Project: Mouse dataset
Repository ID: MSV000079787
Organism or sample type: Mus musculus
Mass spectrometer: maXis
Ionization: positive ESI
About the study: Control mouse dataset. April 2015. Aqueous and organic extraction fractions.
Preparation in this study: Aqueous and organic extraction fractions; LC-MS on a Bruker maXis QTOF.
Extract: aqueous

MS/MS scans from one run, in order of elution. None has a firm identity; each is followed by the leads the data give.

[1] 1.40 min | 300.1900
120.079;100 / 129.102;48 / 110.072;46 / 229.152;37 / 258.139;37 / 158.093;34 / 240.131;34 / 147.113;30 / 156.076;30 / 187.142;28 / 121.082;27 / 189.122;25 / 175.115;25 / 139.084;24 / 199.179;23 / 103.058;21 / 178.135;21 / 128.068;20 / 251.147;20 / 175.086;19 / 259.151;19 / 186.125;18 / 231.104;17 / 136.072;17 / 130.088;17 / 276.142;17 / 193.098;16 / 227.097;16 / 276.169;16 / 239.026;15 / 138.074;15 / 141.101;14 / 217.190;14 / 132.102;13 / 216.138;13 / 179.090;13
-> Fragments with one fitting formula: 156.076 C6H10N3O2+, 141.101 C7H13N2O+, 132.102 C6H14NO2+.

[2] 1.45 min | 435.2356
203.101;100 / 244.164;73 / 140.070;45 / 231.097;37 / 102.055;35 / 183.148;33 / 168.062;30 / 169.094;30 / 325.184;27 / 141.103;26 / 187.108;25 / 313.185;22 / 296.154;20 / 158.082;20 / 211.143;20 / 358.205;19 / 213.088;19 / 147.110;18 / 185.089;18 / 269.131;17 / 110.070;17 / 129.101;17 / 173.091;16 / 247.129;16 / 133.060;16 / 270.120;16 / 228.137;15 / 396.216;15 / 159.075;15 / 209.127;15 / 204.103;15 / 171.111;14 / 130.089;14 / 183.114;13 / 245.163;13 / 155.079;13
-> Probably not a sample metabolite as such: magnesium adduct ion, MgC15H38N3O8Na+.

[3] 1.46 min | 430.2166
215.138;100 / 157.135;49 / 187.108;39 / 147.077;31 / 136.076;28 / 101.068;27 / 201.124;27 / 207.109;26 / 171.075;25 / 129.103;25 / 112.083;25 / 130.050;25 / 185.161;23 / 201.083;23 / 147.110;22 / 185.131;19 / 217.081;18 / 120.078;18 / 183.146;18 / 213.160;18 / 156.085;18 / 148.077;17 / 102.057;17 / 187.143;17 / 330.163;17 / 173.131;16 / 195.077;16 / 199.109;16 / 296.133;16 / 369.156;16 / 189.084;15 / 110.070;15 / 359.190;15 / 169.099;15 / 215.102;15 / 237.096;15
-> Fragments with one fitting formula: 171.075 C7H11N2O3+, 110.070 C5H8N3+.

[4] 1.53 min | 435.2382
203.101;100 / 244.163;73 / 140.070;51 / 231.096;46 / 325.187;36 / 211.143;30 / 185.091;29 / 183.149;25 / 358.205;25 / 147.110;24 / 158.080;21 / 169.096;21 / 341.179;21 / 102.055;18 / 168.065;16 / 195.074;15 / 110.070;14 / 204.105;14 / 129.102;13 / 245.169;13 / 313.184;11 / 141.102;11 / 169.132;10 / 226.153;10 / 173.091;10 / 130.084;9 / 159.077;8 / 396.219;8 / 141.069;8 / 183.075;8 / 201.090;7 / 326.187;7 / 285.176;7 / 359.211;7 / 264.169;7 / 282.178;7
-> Probably not a sample metabolite as such: magnesium adduct ion, MgC15H38N3O8Na+.

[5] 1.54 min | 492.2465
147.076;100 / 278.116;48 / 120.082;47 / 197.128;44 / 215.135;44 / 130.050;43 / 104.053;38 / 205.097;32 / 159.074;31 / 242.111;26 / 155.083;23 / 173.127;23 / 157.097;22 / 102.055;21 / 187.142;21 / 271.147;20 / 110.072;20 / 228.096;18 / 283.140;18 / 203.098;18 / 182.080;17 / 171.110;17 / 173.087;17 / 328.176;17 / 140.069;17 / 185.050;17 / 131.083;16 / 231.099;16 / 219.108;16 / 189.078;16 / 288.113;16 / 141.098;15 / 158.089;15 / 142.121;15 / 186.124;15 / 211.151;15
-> Fragments with one fitting formula: 173.127 C8H17N2O2+, 157.097 C7H13N2O2+, 147.076 C5H11N2O3+, 130.050 C5H8NO3+, 102.055 C4H8NO2+.

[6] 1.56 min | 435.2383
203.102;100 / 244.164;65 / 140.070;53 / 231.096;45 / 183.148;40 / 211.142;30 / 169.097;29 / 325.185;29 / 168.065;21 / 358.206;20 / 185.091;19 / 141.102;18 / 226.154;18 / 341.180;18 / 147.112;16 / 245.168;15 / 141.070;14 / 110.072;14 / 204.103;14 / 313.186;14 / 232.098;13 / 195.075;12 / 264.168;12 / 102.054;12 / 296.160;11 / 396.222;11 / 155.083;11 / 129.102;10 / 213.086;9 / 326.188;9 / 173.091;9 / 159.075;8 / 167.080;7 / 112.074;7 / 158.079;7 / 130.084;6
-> Probably not a sample metabolite as such: magnesium adduct ion, MgC15H38N3O8Na+.

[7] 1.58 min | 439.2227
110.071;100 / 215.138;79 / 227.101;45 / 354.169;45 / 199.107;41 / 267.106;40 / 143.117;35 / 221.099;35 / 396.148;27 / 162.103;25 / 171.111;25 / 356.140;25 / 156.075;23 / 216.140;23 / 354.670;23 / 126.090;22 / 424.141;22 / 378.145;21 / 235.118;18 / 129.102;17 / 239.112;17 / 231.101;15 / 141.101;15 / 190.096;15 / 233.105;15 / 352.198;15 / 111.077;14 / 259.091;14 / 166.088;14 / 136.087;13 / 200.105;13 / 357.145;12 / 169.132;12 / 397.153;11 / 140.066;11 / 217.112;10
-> Fragments with one fitting formula: 141.101 C7H13N2O+, 110.071 C5H8N3+.

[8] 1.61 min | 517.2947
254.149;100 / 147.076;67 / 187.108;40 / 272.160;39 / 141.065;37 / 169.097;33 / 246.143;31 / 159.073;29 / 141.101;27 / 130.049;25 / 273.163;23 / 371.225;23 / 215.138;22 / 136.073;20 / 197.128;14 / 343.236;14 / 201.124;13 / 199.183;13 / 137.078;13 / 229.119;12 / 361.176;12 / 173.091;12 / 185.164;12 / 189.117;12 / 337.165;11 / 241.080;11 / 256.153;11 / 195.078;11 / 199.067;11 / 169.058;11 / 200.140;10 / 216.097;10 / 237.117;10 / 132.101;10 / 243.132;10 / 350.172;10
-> Fragments with one fitting formula: 173.091 C7H13N2O3+, 147.076 C5H11N2O3+, 132.101 C6H14NO2+, 130.049 C5H8NO3+.

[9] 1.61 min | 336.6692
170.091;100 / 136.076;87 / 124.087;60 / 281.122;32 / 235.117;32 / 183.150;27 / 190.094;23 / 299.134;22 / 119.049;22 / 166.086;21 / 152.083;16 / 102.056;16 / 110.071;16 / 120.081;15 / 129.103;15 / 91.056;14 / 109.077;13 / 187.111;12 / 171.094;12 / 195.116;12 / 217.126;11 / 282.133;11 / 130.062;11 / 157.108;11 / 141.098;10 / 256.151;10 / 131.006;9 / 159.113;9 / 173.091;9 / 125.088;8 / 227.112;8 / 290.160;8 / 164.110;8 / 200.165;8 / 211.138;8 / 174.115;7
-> Fragments with one fitting formula: 110.071 C5H8N3+.

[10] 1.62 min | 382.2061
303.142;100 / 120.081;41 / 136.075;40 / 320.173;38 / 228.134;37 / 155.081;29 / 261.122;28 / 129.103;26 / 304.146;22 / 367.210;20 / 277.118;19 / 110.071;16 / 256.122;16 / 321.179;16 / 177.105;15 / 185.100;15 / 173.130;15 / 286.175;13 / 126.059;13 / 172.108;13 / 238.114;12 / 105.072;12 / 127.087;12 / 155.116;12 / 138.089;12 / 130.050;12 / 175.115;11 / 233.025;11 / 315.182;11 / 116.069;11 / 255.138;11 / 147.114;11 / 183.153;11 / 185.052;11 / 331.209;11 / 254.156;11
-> Fragments with one fitting formula: 155.081 C7H11N2O2+, 136.075 C8H10NO+.

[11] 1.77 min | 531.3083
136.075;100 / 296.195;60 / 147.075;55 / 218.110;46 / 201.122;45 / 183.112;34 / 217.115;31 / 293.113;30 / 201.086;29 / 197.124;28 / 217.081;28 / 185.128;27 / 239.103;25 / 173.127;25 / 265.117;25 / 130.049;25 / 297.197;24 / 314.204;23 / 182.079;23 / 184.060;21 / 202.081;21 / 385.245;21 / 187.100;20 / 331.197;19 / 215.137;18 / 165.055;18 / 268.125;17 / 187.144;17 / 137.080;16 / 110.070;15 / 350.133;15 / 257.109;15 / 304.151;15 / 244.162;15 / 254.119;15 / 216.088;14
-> Fragments with one fitting formula: 136.075 C8H10NO+, 130.049 C5H8NO3+.

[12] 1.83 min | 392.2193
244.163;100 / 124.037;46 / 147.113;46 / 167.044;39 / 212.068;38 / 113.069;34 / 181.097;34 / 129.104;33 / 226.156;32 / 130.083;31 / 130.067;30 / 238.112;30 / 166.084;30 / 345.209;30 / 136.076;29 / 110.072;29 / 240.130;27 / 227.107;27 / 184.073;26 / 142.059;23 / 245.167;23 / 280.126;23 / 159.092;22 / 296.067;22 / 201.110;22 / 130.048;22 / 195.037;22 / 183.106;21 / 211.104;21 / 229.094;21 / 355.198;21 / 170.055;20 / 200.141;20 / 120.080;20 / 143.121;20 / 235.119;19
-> Fragments with one fitting formula: 159.092 C10H11N2+, 147.113 C6H15N2O2+.

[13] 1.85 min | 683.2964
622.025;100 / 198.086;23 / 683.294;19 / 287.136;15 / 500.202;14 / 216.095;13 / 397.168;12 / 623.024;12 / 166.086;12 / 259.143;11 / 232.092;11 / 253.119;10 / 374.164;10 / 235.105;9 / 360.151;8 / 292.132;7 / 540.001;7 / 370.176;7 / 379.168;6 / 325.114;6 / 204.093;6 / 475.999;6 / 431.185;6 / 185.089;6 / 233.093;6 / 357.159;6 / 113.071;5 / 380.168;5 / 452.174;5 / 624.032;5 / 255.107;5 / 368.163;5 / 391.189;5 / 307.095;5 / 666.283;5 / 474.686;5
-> Fragments with one fitting formula: 166.086 C9H12NO2+, 113.071 C5H9N2O+.

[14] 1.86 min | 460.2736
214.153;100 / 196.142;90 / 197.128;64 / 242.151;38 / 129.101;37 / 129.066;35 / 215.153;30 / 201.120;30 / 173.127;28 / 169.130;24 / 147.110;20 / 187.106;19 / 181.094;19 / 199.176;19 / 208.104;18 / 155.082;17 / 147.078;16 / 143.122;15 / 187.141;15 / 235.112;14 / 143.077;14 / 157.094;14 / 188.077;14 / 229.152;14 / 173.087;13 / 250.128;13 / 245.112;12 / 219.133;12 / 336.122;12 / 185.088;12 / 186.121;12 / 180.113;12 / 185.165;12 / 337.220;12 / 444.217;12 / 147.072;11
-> C20H38N5O7+; most likely C20H37N5O7 as [M+H]+. No structure assigned. A better scan would help confirm this.
Annotated peaks: 129.066 = C5H9N2O2+ | 147.078 = C8H9N3+• | 173.127 = C8H17N2O2+ | 188.077 = C5H10N5O3+ | 197.128 = C10H17N2O2+ | 215.153 = C14H19N2+ | 219.133 = C9H19N2O4+ | 245.112 = C10H17N2O5+ | 337.220 = C16H33O7+ (C4H5N5 lost)

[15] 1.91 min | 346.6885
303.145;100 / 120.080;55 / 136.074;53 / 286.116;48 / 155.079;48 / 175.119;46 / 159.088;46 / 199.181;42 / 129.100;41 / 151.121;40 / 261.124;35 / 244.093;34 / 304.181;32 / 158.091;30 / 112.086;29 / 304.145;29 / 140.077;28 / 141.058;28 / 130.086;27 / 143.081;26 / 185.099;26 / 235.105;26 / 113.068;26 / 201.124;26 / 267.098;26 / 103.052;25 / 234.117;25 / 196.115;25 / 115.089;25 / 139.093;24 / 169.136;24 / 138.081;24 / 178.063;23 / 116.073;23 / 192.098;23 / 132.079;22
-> Fragments with one fitting formula: 143.081 C6H11N2O2+, 130.086 C6H12NO2+, 112.086 C5H10N3+.

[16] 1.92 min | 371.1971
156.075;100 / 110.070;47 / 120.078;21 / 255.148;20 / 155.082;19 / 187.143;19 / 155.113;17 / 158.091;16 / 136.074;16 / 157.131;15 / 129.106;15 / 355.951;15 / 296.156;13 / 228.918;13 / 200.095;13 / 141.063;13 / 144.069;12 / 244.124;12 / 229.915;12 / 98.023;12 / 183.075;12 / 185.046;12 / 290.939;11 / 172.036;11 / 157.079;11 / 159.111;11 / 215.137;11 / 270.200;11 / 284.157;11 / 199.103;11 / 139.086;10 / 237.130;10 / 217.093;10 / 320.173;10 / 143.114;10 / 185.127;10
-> Fragments with one fitting formula: 158.091 C6H12N3O2+, 156.075 C6H10N3O2+, 139.086 C7H11N2O+.
